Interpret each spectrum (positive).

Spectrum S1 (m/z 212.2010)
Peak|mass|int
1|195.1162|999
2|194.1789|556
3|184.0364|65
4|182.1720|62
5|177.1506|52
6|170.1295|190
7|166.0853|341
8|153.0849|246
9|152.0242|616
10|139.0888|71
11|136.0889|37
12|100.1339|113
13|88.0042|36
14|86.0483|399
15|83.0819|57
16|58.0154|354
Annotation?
Tentative composition C13H26NO+. A better scan would help confirm this. Some main peaks are unassigned, so the spectrum may be mixed. RT = 39.2 min

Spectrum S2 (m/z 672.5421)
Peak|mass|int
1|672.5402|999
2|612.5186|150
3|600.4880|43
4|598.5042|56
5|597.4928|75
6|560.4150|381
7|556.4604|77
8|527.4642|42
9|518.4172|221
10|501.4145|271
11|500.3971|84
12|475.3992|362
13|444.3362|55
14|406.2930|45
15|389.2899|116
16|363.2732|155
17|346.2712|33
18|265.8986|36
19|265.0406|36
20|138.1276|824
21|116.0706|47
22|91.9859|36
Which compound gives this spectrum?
By mass alone: 138.1276 C9H16N+, 116.0706 C5H10NO2+. Candidate ion formulas, none certain: C38H74NO8+, score 0.15. RT = 39.2 min

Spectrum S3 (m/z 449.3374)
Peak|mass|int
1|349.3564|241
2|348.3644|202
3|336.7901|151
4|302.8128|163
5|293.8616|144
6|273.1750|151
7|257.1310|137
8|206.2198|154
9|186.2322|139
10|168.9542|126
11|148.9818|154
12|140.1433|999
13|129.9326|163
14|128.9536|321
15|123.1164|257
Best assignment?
Main product ions: 349.3564 C23H45N2+, 140.1433 C9H18N+, 123.1164 C9H15+. Tentative composition C26H45N2O4+. RT = 39.3 min

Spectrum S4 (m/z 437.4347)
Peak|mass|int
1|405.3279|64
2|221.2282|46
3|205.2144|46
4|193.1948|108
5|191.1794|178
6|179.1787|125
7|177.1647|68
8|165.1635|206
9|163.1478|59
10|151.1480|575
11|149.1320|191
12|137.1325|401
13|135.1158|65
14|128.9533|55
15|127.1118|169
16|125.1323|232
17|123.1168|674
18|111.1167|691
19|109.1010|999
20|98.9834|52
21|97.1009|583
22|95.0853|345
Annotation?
Main product ions: 123.1168 C9H15+, 111.1167 C8H15+, 109.1010 C8H13+, 97.1009 C7H13+. C29H57O2+; most likely C29H56O2 as [M+H]+. No structure assigned. RT = 39.4 min

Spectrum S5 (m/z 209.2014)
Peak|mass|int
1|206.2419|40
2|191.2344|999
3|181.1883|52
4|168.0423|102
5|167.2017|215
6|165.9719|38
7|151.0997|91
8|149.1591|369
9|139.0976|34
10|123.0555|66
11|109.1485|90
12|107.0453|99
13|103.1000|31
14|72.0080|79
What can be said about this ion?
Ion formula C13H25N2+; adduct and structure open. A better scan would help confirm this. Some main peaks are unassigned, so the spectrum may be mixed. RT = 39.4 min

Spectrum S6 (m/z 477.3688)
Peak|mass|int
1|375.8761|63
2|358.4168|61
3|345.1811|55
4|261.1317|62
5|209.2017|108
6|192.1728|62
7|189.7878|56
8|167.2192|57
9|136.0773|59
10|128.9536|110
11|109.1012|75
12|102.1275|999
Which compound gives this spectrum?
By mass alone: 109.1012 C8H13+, 102.1275 C6H16N+. Candidate ion formulas, none certain: C28H49N2O4+, score 0.37. RT = 39.5 min

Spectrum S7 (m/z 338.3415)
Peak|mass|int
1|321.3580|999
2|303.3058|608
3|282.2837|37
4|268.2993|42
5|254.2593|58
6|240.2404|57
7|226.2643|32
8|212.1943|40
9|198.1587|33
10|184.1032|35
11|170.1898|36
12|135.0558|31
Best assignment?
Tentative composition C22H44NO+. Some main peaks are unassigned, so the spectrum may be mixed. RT = 39.6 min

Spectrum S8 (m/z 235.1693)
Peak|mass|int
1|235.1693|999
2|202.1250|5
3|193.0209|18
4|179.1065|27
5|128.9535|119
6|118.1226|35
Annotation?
Precursor loses C4H8 to 179.1065. RT = 39.9 min

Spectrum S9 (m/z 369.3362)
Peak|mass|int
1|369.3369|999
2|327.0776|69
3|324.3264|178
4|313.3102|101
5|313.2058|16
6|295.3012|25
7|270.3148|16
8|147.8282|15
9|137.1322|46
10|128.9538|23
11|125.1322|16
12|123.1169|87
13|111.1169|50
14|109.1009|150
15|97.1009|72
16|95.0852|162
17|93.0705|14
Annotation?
Peaks explained: 313.3102 C20H41O2+, 123.1169 C9H15+, 109.1009 C8H13+, 95.0852 C7H11+. Ion formula C23H45O3+; adduct and structure open. RT = 40.0 min

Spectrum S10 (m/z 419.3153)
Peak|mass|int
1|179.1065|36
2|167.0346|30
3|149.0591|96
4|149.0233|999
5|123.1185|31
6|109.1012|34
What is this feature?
Ion formula C26H43O4+; adduct and structure open. A better scan would help confirm this. RT = 40.2 min.
Structure candidates for C26H42O4 [M+H]+, most likely first: 0.29 Diisononyl phthalate, CC(C)CCCCCCOC(=O)c1ccccc1C(=O)OCCCCCCC(C)C | 0.04 Octyl decyl phthalate, CCCCCCCCCCOC(=O)c1ccccc1C(=O)OCCCCCCCC | 0.03 2-O-(5-methylhexyl) 1-O-undecyl benzene-1,2-dicarboxylate, CCCCCCCCCCCOC(=O)c1ccccc1C(=O)OCCCCC(C)C | 0.03 1-O-dodecyl 2-O-(4-methylpentyl) benzene-1,2-dicarboxylate, CCCCCCCCCCCCOC(=O)c1ccccc1C(=O)OCCCC(C)C | 0.03 2-O-butan-2-yl 1-O-tetradecyl benzene-1,2-dicarboxylate, CCCCCCCCCCCCCCOC(=O)c1ccccc1C(=O)OC(C)CC | 0.58 something else

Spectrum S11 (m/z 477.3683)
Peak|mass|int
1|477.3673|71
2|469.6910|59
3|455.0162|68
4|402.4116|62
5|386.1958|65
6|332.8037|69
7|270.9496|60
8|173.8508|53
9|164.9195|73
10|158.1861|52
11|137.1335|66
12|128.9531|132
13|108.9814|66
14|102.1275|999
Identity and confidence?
Tentative composition C28H49N2O4+. Another ion of the same compound would help confirm this. RT = 40.7 min

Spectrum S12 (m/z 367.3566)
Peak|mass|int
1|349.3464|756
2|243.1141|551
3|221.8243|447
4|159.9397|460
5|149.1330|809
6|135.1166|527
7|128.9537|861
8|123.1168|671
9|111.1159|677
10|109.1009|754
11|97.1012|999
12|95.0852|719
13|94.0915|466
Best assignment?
Precursor loses H2O to 349.3464. Fragment formulas: 349.3464 C24H45O+, 149.1330 C11H17+, 97.1012 C7H13+. Tentatively the lipid FA 24:1 (C24H46O2, [M+H]+). RT = 40.8 min

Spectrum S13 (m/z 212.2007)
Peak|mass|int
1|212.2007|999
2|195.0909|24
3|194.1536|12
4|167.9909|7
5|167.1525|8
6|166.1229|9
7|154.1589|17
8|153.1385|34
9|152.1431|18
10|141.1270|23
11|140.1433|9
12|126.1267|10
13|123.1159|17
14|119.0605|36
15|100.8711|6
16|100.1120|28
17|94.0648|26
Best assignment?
Tentative composition C13H26NO+. This spectrum alone may not be enough to confirm it. RT = 41.2 min

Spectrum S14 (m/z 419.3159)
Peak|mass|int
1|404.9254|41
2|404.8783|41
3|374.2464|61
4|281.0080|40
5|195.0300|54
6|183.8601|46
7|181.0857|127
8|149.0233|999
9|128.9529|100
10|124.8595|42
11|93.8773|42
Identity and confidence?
Assigned ions: 181.0857 C10H13O3+, 149.0233 C8H5O3+. C26H43O4+; most likely C26H42O4 as [M+H]+. No structure assigned. Likely class: Benzene and substituted derivatives. RT = 41.2 min.
Structure candidates for C26H42O4 [M+H]+, most likely first: 0.18 Diisononyl phthalate, CC(C)CCCCCCOC(=O)c1ccccc1C(=O)OCCCCCCC(C)C | 0.05 Octyl decyl phthalate, CCCCCCCCCCOC(=O)c1ccccc1C(=O)OCCCCCCCC | 0.77 something else

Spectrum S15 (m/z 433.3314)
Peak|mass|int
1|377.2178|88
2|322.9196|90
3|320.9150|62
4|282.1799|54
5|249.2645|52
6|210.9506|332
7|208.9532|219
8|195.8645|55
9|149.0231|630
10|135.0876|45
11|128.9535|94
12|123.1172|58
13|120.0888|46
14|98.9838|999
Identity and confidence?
Tentative composition C27H45O4+. A better scan would help confirm this. RT = 41.3 min

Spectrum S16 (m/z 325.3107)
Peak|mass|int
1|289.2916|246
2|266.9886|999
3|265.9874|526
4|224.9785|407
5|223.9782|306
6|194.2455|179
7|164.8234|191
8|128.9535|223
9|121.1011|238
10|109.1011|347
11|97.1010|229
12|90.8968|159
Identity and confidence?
By mass alone: 121.1011 C9H13+, 109.1011 C8H13+, 97.1010 C7H13+. RT = 41.4 min

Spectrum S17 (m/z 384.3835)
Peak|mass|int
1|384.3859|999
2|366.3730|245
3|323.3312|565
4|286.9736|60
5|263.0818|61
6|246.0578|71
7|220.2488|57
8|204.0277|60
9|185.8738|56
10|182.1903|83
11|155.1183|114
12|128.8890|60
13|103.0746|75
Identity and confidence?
Precursor loses H2O to 366.3730. Candidate ion formulas, none certain: C24H50NO2+, score 0.96. Top candidate: [M+H]+ of C24H49NO2. Under C24H50NO2+: main product ions: 366.3730 C24H48NO+, 323.3312 C22H43O+, 182.1903 C12H24N+, 103.0746 C5H11O2+. RT = 41.4 min

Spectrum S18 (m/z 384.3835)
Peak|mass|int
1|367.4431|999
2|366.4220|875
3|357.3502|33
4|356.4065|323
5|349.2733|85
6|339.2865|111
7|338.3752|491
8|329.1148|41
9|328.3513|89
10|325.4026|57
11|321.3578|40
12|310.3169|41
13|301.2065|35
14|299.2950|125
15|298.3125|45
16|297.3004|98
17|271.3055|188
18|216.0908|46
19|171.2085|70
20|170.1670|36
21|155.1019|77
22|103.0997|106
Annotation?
Tentative composition C24H50NO2+. Some main peaks are unassigned, so the spectrum may be mixed. RT = 41.5 min

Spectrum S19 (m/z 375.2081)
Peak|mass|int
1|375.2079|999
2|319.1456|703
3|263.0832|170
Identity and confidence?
Precursor loses C4H8 to 319.1456. Candidate ion formulas, none certain: C22H32O3P+, score 0.17. RT = 41.5 min

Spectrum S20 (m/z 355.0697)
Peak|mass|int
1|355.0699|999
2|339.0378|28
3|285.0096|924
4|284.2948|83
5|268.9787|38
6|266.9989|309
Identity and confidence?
Likely siloxane background ion. RT = 41.7 min

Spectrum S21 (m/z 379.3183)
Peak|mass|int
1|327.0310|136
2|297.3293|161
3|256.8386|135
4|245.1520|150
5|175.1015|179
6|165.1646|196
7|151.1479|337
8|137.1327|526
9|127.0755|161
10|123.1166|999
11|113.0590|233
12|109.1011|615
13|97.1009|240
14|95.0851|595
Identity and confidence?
By mass alone: 151.1479 C11H19+, 137.1327 C10H17+, 127.0755 C7H11O2+, 123.1166 C9H15+, 109.1011 C8H13+, 97.1009 C7H13+, 95.0851 C7H11+. Candidate ion formulas, none certain: C22H44NaO3+, score 0.16. RT = 41.8 min

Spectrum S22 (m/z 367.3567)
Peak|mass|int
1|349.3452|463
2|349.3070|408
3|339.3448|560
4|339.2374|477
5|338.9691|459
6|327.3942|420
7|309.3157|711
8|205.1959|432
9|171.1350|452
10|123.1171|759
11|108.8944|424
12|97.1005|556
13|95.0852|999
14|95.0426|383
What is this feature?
Precursor loses H2O to 349.3452. Assigned ions: 309.3157 C21H41O+, 123.1171 C9H15+, 97.1005 C7H13+, 95.0852 C7H11+. Tentatively the lipid FA 24:1 (C24H46O2, [M+H]+). RT = 41.8 min

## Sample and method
Species: Homo sapiens
Acquired on: LTQ Orbitrap Velos
Treatment: mock infection (no virus)
Method: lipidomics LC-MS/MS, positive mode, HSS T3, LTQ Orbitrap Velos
Material: primary lung fibroblasts
Time: 0 h
Title: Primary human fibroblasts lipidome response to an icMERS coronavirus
